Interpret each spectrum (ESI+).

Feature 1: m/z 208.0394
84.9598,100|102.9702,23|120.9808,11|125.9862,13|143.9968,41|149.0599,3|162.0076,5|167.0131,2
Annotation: Probably not a sample metabolite as such: calcium adduct ion, CaC7H10N3O2+. Retention 7.4 min.

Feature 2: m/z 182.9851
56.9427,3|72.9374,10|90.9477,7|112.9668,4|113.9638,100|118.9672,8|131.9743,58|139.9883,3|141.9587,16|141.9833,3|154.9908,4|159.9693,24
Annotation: Reads as inorganic or metal-containing ion. Retention 7.4 min.

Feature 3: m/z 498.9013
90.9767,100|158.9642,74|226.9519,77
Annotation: Probably not a sample metabolite as such: salt cluster ion, C7H3O10F6Na6+. Retention 7.4 min.

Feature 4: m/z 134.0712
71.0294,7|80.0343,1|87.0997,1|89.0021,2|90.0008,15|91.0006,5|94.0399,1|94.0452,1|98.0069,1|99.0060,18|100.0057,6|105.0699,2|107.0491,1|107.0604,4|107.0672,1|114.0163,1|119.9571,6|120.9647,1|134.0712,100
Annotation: Composition C7H8N3+; not identified further. A better scan would help confirm this. Retention 7.4 min.

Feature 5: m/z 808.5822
57.0704,4 <C4H9+>|60.0812,3|67.0546,5 <C5H7+>|69.0702,3|71.0732,3|71.0858,3|81.0700,6 <C6H9+>|83.0858,2|85.1012,2|86.0965,42 <C5H12N+>|95.0855,5 <C7H11+>|109.1015,3|125.0000,5|146.9818,65 <C2H5NaO4P+>|184.0734,100|185.0766,3|625.5154,10|749.5100,4|808.5872,2 <precursor>
Annotation: Ion formula probably C44H84NNaO8P+. Retention 7.5 min.

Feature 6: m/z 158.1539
55.9349,2|57.0703,9 <C4H9+>|64.9777,3|90.9767,48|102.0914,41 <C5H12NO+>|112.1120,1|116.1071,2|117.9595,2|128.9507,3|135.9701,2|146.9615,2|158.1541,100 <precursor>
Annotation: Ion C9H20NO+, likely [M+H]+ of C9H19NO; structure open. Retention 7.5 min.

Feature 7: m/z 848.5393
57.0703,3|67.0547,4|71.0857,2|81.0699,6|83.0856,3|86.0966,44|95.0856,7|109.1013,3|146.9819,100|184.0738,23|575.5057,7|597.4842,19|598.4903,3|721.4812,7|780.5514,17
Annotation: Not annotated. Retention 7.5 min.

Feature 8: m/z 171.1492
55.0548,3|62.9822,9|66.9137,2|72.0447,46 <C3H6NO+>|72.0812,3 <C4H10N+>|83.0857,12 <C6H11+>|84.1080,2|88.0392,2|88.9527,59|89.0710,77 <C3H9N2O+>|100.1123,3|106.9633,20|124.9737,6|125.9610,5|126.0917,2|130.0613,17|130.9664,5|133.9071,2|148.9773,25|171.1493,100 <precursor>
Annotation: Ion C9H19N2O+, likely [M+H]+ of C9H18N2O; structure open. Retention 7.5 min.
Candidates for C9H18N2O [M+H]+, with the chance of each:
- 3-Cyclohexyl-1,1-dimethylurea, CN(C)C(=O)NC1CCCCC1 0.32
- 1-Cyclohexyl-3-ethylurea, CCNC(=O)NC1CCCCC1 0.04
- other 0.64

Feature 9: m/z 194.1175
58.0656,16 <C3H8N+>|89.0598,1|107.0490,2 <C7H7O+>|135.0440,51 <C8H7O2+>|136.0474,2|194.1176,100 <precursor>
Annotation: [M]+ of C11H16NO2; best candidate, uncertain: (4-carboxyphenyl)methyl-trimethylazanium, C[N+](C)(C)Cc1ccc(C(=O)O)cc1. Retention 7.5 min.
Candidates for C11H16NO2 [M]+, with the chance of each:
- (4-carboxyphenyl)methyl-trimethylazanium, C[N+](C)(C)Cc1ccc(C(=O)O)cc1 0.58
- (3-carboxyphenyl)methyl-trimethylazanium, C[N+](C)(C)Cc1cccc(C(=O)O)c1 0.06
- other 0.36

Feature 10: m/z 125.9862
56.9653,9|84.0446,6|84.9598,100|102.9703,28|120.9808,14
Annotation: Probably not a sample metabolite as such: calcium adduct ion, CaC3H4NO2+. Retention 7.5 min.

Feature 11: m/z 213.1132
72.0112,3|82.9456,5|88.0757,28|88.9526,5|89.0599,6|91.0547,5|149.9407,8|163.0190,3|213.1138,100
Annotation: Ion formula probably C12H13N4+. A better scan would help confirm this. Retention 7.6 min.

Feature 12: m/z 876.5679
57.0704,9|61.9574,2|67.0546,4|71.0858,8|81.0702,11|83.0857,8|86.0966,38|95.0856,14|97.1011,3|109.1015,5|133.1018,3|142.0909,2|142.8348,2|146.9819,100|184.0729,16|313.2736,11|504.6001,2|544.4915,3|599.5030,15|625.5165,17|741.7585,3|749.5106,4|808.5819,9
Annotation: Unassigned. Retention 7.6 min.

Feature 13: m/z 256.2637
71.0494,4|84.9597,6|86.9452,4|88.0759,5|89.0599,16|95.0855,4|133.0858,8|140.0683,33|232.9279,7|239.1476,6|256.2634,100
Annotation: Ion formula probably C16H34NO+. Retention 7.6 min.

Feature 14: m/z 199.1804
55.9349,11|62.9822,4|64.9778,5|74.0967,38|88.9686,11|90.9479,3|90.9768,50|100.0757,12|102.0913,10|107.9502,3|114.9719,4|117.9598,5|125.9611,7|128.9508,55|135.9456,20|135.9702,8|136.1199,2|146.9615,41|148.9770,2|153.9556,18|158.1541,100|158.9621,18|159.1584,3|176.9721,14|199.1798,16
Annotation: Ion formula probably C11H23N2O+. Some main peaks are unassigned, so the spectrum may be mixed. Retention 7.6 min.

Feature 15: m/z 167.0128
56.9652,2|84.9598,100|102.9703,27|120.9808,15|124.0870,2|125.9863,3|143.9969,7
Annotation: Reads as inorganic or metal-containing ion. Retention 7.6 min.

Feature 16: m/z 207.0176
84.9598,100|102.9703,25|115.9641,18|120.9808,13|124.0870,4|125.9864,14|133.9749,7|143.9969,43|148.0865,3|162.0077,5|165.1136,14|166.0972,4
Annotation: Reads as inorganic or metal-containing ion. Retention 7.6 min.

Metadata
Run details: blank or medium control
